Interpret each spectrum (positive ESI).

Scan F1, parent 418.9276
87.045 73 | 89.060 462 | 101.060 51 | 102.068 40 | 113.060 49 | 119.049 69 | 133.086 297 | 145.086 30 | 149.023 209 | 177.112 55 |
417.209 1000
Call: Fragments with one fitting formula: 101.060 C5H9O2+, 89.060 C4H9O2+, 87.045 C4H7O2+. No formula scored well. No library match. It comes off at 357 s.

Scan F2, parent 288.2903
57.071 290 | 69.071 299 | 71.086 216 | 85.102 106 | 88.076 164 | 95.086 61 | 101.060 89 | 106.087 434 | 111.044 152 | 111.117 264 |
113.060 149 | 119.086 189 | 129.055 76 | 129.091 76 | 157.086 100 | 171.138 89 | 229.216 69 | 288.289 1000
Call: Fragments with one fitting formula: 106.087 C4H12NO2+, 88.076 C4H10NO+, 85.102 C6H13+, 71.086 C5H11+, 69.071 C5H9+. No formula scored well. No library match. It comes off at 352 s.

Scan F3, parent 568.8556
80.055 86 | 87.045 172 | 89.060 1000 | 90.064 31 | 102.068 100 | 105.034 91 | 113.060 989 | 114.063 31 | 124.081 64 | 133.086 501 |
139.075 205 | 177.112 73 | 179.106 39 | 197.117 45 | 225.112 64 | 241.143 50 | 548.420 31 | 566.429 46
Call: Fragments with one fitting formula: 113.060 C6H9O2+, 89.060 C4H9O2+, 87.045 C4H7O2+. No formula scored well. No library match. It comes off at 358 s.

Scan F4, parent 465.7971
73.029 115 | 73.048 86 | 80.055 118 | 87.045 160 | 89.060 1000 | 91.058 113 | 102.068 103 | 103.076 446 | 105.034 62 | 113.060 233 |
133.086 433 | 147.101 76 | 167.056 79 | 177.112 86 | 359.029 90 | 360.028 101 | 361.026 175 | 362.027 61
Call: Fragments with one fitting formula: 113.060 C6H9O2+, 103.076 C5H11O2+, 89.060 C4H9O2+, 87.045 C4H7O2+, 73.029 C3H5O2+. No formula scored well. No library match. It comes off at 358 s.

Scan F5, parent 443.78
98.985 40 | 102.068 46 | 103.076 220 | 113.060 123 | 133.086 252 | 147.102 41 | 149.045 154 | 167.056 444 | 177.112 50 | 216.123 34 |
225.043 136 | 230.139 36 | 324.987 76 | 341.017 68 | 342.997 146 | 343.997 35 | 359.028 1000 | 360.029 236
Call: Reads as siloxane background ion. (p = 0.95). It comes off at 353 s.

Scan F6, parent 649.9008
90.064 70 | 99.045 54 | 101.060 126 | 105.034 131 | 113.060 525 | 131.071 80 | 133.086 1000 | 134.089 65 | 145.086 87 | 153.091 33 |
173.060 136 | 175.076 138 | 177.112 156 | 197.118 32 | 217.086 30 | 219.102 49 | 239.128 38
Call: Fragments with one fitting formula: 131.071 C6H11O3+, 113.060 C6H9O2+, 101.060 C5H9O2+, 99.045 C5H7O2+. No formula scored well. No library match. It comes off at 359 s.

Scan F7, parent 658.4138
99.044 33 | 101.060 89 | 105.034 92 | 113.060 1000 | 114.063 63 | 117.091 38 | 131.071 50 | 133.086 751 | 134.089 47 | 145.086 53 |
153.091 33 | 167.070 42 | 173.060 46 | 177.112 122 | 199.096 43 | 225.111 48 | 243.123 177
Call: Fragments with one fitting formula: 131.071 C6H11O3+, 113.060 C6H9O2+, 101.060 C5H9O2+. No formula scored well. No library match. It comes off at 360 s.

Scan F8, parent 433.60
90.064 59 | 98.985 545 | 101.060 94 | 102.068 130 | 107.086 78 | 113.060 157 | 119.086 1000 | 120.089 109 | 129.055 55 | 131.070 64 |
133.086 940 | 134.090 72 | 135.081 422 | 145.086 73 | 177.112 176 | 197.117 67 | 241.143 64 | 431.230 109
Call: Fragments with one fitting formula: 129.055 C6H9O3+, 119.086 C9H11+, 113.060 C6H9O2+, 107.086 C8H11+, 101.060 C5H9O2+. No formula scored well. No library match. It comes off at 359 s.

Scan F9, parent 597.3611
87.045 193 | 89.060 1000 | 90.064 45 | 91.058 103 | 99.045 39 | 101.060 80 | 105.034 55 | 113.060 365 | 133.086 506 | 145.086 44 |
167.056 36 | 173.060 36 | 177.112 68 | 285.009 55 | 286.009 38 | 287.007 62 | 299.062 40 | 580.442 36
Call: Fragments with one fitting formula: 113.060 C6H9O2+, 101.060 C5H9O2+, 89.060 C4H9O2+, 87.045 C4H7O2+. No formula scored well. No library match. It comes off at 353 s.

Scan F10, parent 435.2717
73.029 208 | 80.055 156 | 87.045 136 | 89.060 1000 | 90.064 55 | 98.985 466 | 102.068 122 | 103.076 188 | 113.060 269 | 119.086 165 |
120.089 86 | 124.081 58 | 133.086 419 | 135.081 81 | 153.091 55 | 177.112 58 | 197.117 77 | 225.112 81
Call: Fragments with one fitting formula: 135.081 C9H11O+, 119.086 C9H11+, 113.060 C6H9O2+, 103.076 C5H11O2+, 89.060 C4H9O2+, 87.045 C4H7O2+, 73.029 C3H5O2+. No formula scored well. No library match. It comes off at 354 s.

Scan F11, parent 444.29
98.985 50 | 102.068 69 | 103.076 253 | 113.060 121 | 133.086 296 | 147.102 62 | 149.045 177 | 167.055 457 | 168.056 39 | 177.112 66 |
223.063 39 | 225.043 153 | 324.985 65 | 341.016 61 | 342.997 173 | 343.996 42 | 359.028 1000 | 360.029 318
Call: Fragments with one fitting formula: 113.060 C6H9O2+, 103.076 C5H11O2+. No formula scored well. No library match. It comes off at 354 s.

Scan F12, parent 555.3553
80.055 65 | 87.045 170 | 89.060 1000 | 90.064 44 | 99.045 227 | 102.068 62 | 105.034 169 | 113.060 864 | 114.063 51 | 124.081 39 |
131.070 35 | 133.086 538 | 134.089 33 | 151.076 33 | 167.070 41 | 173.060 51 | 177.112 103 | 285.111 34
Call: Fragments with one fitting formula: 113.060 C6H9O2+, 99.045 C5H7O2+, 89.060 C4H9O2+, 87.045 C4H7O2+. No formula scored well. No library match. It comes off at 355 s.

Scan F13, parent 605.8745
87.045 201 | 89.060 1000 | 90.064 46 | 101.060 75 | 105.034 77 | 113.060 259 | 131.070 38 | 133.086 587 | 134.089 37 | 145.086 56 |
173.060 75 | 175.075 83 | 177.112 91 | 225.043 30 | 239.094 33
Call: Fragments with one fitting formula: 113.060 C6H9O2+, 101.060 C5H9O2+, 89.060 C4H9O2+, 87.045 C4H7O2+. No formula scored well. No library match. It comes off at 353 s.

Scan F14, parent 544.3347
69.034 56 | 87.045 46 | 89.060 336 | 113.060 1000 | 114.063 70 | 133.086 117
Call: Fragments with one fitting formula: 113.060 C6H9O2+, 89.060 C4H9O2+, 69.034 C4H5O+. No formula scored well. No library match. It comes off at 355 s.

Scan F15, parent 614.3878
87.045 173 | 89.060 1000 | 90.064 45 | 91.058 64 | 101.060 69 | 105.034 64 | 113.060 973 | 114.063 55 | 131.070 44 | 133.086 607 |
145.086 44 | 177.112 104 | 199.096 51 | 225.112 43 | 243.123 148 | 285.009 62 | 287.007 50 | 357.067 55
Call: Fragments with one fitting formula: 113.060 C6H9O2+, 101.060 C5H9O2+, 89.060 C4H9O2+, 87.045 C4H7O2+. No formula scored well. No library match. It comes off at 353 s.

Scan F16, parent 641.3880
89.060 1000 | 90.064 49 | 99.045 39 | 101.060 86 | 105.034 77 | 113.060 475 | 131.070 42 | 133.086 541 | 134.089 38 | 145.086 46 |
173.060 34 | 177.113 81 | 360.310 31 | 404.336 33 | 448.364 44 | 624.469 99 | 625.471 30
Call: Fragments with one fitting formula: 113.060 C6H9O2+, 101.060 C5H9O2+, 89.060 C4H9O2+. No formula scored well. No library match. It comes off at 361 s.

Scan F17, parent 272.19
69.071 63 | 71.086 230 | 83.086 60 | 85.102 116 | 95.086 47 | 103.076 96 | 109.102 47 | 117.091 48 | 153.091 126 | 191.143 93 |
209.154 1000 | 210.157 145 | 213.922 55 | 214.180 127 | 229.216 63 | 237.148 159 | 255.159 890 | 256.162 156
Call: Fragments with one fitting formula: 85.102 C6H13+, 83.086 C6H11+, 71.086 C5H11+, 69.071 C5H9+. No formula scored well. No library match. It comes off at 353 s.

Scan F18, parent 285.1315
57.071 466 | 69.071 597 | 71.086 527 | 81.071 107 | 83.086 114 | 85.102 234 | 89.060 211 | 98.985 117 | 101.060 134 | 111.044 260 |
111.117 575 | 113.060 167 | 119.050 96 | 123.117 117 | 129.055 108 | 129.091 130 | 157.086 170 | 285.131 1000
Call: Fragments with one fitting formula: 129.091 C7H13O2+, 129.055 C6H9O3+, 123.117 C9H15+, 113.060 C6H9O2+, 111.117 C8H15+, 101.060 C5H9O2+, 89.060 C4H9O2+, 85.102 C6H13+, 83.086 C6H11+, 81.071 C6H9+, 71.086 C5H11+, 69.071 C5H9+. No formula scored well. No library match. It comes off at 358 s.

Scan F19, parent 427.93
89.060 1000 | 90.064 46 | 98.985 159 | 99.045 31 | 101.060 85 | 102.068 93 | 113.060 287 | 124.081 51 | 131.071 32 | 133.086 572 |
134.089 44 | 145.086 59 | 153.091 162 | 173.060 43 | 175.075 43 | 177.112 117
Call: Fragments with one fitting formula: 113.060 C6H9O2+, 101.060 C5H9O2+, 89.060 C4H9O2+. No formula scored well. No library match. It comes off at 360 s.

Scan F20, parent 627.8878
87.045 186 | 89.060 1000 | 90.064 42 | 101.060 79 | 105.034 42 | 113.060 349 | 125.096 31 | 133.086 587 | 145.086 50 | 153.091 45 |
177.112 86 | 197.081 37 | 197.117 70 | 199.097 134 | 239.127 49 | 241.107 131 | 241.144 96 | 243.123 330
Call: Fragments with one fitting formula: 113.060 C6H9O2+, 101.060 C5H9O2+, 89.060 C4H9O2+, 87.045 C4H7O2+. No formula scored well. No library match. It comes off at 357 s.

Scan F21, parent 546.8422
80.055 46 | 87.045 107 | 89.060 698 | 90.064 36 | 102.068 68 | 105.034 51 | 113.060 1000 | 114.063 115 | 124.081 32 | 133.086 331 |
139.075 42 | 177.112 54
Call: Fragments with one fitting formula: 113.060 C6H9O2+, 89.060 C4H9O2+, 87.045 C4H7O2+. No formula scored well. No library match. It comes off at 354 s.

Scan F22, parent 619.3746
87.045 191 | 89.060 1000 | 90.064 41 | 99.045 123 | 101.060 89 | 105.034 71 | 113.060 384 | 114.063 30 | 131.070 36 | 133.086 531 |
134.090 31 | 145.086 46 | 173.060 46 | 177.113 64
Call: Fragments with one fitting formula: 113.060 C6H9O2+, 101.060 C5H9O2+, 99.045 C5H7O2+, 89.060 C4H9O2+, 87.045 C4H7O2+. No formula scored well. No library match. It comes off at 357 s.

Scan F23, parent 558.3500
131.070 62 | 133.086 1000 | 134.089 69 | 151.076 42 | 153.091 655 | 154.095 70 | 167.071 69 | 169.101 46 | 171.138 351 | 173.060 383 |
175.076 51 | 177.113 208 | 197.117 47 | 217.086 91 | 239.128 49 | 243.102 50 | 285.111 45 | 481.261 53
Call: Fragments with one fitting formula: 131.070 C6H11O3+. No formula scored well. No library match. It comes off at 361 s.

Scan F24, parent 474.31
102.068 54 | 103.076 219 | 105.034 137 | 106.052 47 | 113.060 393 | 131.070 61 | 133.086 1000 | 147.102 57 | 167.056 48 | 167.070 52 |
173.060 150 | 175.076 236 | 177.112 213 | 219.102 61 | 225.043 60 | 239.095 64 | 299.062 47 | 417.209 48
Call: Fragments with one fitting formula: 113.060 C6H9O2+, 103.076 C5H11O2+. No formula scored well. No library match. It comes off at 360 s.

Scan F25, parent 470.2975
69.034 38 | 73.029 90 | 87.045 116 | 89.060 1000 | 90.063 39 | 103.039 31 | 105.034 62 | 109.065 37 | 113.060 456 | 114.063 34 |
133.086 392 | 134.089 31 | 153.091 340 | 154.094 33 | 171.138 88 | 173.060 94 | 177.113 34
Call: Fragments with one fitting formula: 113.060 C6H9O2+, 89.060 C4H9O2+, 87.045 C4H7O2+, 73.029 C3H5O2+. No formula scored well. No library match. It comes off at 352 s.

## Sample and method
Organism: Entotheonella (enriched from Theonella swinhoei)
MS platform: Q Exactive
Study design: Extracts of the marine sponge Theonella swinhoei (yellow chemotype) were compared with extracts of Entotheonella-enriched cell fractions obtained by differential centrifugation. The aim was to show which sponge natural products are associated with the Entotheonella symbiont.
Project: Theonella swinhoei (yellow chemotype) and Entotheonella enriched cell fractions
